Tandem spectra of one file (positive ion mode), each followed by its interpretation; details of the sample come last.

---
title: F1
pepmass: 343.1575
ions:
  197.064: 6
  215.073: 10
  225.058: 22  # C14H9O3+
  226.064: 11
  241.089: 41
  242.093: 7
  243.067: 100  # C14H11O4+
  244.072: 14
  283.134: 12  # C18H19O3+ (C2H4O2 lost)
  325.148: 5  # C20H21O4+ (H2O lost)
ID: Likely formula C20H22O5 ([M+H]+, ion C20H23O5+). Retention time: 289 s.

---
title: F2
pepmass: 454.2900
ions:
  242.121: 5
  250.942: 7
  257.236: 14
  282.292: 5
  313.276: 100  # C19H37O3+
  314.279: 33
  315.291: 9  # C19H39O3+
  333.170: 7
  367.172: 7
  385.178: 6
  413.455: 7
ID: A weak lead: LPE 16:0, C21H44NO7P, [M+H]+. This scan alone may not settle the call. Retention time: 305 s.

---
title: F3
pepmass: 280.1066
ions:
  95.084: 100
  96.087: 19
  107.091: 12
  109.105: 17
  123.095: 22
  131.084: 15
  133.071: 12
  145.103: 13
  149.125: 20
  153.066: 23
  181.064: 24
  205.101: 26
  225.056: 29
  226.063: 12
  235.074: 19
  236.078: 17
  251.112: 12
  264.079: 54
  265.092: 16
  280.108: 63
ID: Ion formula probably C18H15O3+. The selected precursor is its M+1 isotope peak. Retention time: 330 s.

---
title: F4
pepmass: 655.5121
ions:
  224.130: 6
  230.142: 9
  275.098: 19
  281.186: 5
  311.199: 8
  317.204: 4
  325.191: 5
  329.200: 11  # C17H29O6+
  336.243: 5
  339.252: 100
  340.262: 17
  341.262: 5
  342.748: 5
  425.210: 5
  639.248: 7
  653.431: 5
ID: Ion formula probably C36H72NaO8+. This ion alone may not settle the call. Retention time: 382 s.

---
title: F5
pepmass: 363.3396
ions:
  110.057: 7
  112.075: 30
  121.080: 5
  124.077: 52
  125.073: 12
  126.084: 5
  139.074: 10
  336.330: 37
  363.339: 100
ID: Ranked ion formulas (unconfirmed): C23H43N2O+, score 0.65. The first would be C23H42N2O as [M+H]+. Assuming C23H43N2O+: fragment formulas: 336.330 C22H42NO+, 124.077 C7H10NO+, 112.075 C6H10NO+. Retention time: 486 s.

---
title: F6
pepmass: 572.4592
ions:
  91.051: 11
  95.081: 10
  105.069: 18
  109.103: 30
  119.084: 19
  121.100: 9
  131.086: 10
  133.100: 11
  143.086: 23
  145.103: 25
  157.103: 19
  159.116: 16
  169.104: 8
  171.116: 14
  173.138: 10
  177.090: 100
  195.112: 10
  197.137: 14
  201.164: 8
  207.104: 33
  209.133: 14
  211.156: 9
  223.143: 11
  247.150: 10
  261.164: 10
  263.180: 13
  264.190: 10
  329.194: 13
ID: Low-mass fragments fit 109.103 C8H13+. Ranked ion formulas (unconfirmed): C32H62NO7+, score 0.21. Retention time: 493 s.

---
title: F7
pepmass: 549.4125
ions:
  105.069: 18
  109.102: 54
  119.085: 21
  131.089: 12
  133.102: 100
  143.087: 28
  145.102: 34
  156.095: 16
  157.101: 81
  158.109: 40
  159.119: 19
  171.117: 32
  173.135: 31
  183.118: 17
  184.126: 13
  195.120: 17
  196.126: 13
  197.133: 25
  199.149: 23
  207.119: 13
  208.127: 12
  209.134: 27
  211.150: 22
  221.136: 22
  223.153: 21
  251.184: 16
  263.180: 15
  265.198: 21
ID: Ranked ion formulas (unconfirmed): C32H57N2O3S+, score 0.10. Retention time: 522 s.

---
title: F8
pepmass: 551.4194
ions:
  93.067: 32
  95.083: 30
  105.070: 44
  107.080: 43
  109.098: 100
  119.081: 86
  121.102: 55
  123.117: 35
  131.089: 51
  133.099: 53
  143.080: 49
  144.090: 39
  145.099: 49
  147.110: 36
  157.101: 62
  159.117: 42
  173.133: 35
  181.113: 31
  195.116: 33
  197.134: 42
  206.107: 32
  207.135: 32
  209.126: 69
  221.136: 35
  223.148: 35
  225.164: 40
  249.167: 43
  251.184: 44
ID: Low-mass fragments fit 121.102 C9H13+, 107.080 C3H11N2O2+. Retention time: 549 s.

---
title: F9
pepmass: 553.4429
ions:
  95.083: 25
  105.068: 59  # C8H9+
  107.083: 23
  109.102: 96  # C8H13+
  119.086: 62  # C9H11+
  121.101: 30  # C9H13+
  131.084: 29  # C10H11+
  133.102: 61  # C10H13+
  143.084: 17
  145.101: 44  # C11H13+
  147.117: 29  # C11H15+
  157.101: 50  # C12H13+
  158.107: 19
  159.120: 29
  169.101: 20  # C13H13+
  173.135: 29
  185.134: 22  # C14H17+
  195.116: 24  # C15H15+
  197.134: 27  # C15H17+
  199.147: 18  # C15H19+
  209.132: 24  # C16H17+
  211.152: 28
  221.135: 21  # C17H17+
  223.151: 33  # C17H19+
  251.179: 17  # C19H23+
  550.631: 100
  551.631: 46
  553.447: 19  # precursor
ID: Composition C40H57O+; not identified further. Retention time: 558 s.

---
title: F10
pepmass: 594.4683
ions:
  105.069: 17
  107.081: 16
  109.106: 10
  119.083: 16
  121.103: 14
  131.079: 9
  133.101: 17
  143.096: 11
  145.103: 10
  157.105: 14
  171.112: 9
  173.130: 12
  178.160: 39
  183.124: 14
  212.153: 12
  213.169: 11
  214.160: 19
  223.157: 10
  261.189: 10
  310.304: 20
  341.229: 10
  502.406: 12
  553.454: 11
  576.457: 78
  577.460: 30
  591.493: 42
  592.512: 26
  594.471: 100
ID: Losses from the precursor: H2O to 576.457. Low-mass fragments fit 121.103 C9H13+. Retention time: 565 s.

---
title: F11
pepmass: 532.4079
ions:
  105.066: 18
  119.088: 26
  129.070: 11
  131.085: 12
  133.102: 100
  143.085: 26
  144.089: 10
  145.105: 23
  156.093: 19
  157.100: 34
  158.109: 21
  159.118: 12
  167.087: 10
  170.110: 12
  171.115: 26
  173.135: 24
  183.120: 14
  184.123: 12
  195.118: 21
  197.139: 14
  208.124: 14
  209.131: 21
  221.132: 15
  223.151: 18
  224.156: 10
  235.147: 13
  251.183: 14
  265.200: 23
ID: Ranked ion formulas (unconfirmed): C29H58NO5S+, score 0.25. Retention time: 571 s.

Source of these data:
Source given for the study: Actinomyces
Instrument: micrOTOF-Q II
Study: Marine Actinos including LomC and Lym standards
